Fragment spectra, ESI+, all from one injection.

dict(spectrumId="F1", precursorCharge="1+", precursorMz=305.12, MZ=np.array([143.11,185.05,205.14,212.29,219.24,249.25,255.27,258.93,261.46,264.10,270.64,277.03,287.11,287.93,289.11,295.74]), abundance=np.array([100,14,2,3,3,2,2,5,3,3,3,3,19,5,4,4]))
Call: Ion formula probably C11H22NaO8+. The call may need more than this one scan. Elutes at 13.9 min. Collision energy 35.

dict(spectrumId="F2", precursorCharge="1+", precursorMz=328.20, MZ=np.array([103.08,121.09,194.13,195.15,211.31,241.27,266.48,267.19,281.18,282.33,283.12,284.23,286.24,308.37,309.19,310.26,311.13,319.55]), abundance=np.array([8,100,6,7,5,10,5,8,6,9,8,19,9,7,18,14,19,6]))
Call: Ion formula probably C13H30NO8+. The call may need more than this one scan. Elutes at 14.0 min. Collision energy 35.
Structure candidates for C13H26O8 [M+NH4]+, most likely first: 46% O=COCCOCCOCCOCCOCCOCCO; 54% other

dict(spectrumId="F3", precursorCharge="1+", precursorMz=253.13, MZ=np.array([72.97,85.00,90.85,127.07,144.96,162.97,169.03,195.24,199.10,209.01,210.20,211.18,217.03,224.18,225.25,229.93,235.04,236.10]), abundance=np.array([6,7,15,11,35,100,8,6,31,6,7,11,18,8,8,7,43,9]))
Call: Ion formula probably C10H21O7+. The call may need more than this one scan. Elutes at 13.3 min. Collision energy 35.

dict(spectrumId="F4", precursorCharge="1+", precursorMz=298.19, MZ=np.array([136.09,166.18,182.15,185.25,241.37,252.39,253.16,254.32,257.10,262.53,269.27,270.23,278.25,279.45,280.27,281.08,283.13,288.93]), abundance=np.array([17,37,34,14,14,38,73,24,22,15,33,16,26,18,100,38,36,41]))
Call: Ion formula probably C12H28NO7+. The call may need more than this one scan. Elutes at 14.1 min. Collision energy 35.

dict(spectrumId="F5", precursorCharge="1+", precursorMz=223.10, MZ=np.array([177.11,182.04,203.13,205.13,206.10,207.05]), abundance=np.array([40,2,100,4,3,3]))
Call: Ion formula probably C12H15O4+. The call may need more than this one scan. Elutes at 13.5 min. Collision energy 35.

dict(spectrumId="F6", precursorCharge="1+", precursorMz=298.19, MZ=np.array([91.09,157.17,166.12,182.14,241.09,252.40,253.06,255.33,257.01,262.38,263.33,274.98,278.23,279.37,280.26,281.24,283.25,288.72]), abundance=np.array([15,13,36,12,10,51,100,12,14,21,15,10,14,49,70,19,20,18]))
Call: Ion formula probably C12H28NO7+. The call may need more than this one scan. Elutes at 14.1 min. Collision energy 35.

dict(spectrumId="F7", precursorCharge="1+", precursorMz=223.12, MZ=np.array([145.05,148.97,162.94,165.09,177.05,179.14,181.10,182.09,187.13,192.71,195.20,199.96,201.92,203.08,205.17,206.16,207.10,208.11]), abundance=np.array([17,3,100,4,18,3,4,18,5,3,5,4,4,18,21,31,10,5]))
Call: Ion formula probably C9H19O6+. The call may need more than this one scan. Elutes at 13.9 min. Collision energy 35.

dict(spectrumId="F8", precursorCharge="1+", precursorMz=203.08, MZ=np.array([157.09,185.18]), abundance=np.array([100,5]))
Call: Ion formula probably C11H11N2O2+. The call may need more than this one scan. Elutes at 13.5 min. Collision energy 35.

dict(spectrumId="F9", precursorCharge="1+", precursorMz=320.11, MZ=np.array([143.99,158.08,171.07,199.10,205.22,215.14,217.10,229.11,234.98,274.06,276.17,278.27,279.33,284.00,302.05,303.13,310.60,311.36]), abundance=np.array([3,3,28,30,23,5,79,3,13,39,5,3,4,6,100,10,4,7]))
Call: Ion formula probably C11H18N3O8+. The call may need more than this one scan. Elutes at 13.6 min. Collision energy 35.

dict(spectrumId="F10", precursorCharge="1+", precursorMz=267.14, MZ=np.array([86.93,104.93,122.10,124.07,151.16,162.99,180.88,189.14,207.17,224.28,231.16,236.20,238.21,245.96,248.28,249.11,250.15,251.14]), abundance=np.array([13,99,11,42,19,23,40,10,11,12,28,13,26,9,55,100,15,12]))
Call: Ion formula probably C11H23O7+. The call may need more than this one scan. Elutes at 13.6 min. Collision energy 35.

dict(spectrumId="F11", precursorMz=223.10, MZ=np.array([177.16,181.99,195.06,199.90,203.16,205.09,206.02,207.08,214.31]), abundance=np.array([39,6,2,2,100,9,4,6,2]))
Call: Ion formula probably C12H15O4+. The call may need more than this one scan. Elutes at 13.5 min. Collision energy 35.

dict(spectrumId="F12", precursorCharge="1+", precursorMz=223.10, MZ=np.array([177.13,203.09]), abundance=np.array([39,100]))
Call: Ion formula probably C12H15O4+. The call may need more than this one scan. Elutes at 13.3 min. Collision energy 35.

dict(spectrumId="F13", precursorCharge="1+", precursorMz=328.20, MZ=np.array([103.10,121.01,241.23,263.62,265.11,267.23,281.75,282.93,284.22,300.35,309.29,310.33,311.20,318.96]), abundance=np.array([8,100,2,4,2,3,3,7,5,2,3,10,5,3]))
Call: Ion formula probably C13H30NO8+. The call may need more than this one scan. Elutes at 13.9 min. Collision energy 35.

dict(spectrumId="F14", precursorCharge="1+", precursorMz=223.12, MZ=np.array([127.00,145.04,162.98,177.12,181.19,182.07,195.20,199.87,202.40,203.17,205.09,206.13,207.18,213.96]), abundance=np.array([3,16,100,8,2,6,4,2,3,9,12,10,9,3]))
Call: Ion formula probably C9H19O6+. The call may need more than this one scan. Elutes at 13.8 min. Collision energy 35.

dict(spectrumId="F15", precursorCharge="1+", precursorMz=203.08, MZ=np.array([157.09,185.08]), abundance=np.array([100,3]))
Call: Ion formula probably C11H11N2O2+. The call may need more than this one scan. Elutes at 13.4 min. Collision energy 35.

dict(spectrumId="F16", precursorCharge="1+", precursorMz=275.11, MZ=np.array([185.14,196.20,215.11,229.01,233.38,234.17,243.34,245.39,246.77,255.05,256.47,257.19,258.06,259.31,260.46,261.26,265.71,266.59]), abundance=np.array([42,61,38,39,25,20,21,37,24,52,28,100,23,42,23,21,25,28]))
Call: Ion formula probably C12H19O7+. The call may need more than this one scan. Elutes at 14.0 min. Collision energy 35.

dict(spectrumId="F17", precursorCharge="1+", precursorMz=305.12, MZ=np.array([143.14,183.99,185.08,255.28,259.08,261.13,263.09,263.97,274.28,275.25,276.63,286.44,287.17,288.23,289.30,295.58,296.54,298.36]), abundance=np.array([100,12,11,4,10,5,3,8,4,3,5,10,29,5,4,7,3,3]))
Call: Ion formula probably C11H22NaO8+. The call may need more than this one scan. Elutes at 14.0 min. Collision energy 35.

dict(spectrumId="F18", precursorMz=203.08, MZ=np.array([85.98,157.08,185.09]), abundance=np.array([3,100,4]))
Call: Ion formula probably C11H11N2O2+. The call may need more than this one scan. Elutes at 13.3 min. Collision energy 35.

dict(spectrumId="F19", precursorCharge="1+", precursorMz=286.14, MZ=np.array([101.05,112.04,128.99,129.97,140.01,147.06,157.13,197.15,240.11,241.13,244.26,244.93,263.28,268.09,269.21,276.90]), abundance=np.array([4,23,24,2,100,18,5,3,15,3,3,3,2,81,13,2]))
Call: Ion formula probably C12H20N3O5+. The call may need more than this one scan. Elutes at 14.1 min. Collision energy 35.

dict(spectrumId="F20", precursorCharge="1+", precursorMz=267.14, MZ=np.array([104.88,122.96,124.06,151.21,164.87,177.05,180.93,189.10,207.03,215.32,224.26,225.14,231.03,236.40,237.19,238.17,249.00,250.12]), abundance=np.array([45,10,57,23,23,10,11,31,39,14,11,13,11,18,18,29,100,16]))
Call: Ion formula probably C11H23O7+. The call may need more than this one scan. Elutes at 13.7 min. Collision energy 35.

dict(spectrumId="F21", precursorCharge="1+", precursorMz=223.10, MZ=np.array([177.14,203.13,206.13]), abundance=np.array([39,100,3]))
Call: Ion formula probably C12H15O4+. The call may need more than this one scan. Elutes at 13.5 min. Collision energy 35.

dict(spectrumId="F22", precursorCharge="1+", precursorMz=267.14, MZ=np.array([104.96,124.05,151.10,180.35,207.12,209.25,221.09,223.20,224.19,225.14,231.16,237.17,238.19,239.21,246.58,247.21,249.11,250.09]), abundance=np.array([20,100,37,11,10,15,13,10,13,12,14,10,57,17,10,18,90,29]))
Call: Ion formula probably C11H23O7+. The call may need more than this one scan. Elutes at 13.6 min. Collision energy 35.

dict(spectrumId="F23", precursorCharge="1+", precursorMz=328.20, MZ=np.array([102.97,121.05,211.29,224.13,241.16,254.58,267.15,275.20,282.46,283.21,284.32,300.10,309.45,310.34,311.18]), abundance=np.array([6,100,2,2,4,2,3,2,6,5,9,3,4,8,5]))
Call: Ion formula probably C13H30NO8+. The call may need more than this one scan. Elutes at 13.9 min. Collision energy 35.

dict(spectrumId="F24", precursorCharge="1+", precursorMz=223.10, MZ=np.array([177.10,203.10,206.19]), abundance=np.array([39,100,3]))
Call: Ion formula probably C12H15O4+. The call may need more than this one scan. Elutes at 13.4 min. Collision energy 35.

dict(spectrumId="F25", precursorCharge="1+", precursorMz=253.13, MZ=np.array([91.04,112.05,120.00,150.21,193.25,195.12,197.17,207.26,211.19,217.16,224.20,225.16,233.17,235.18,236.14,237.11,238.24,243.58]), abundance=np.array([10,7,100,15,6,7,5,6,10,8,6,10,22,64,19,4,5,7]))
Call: Ion formula probably C11H17N4O3+. The call may need more than this one scan. Elutes at 14.2 min. Collision energy 35.

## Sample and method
Listed for the study as a whole: Medicago truncatula, blank sample
MS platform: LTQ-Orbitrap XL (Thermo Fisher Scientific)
This injection: tissue: shoot; treatment: 18O-labeled; cultivar: Jemalong A17; organism: Medicago truncatula
Title: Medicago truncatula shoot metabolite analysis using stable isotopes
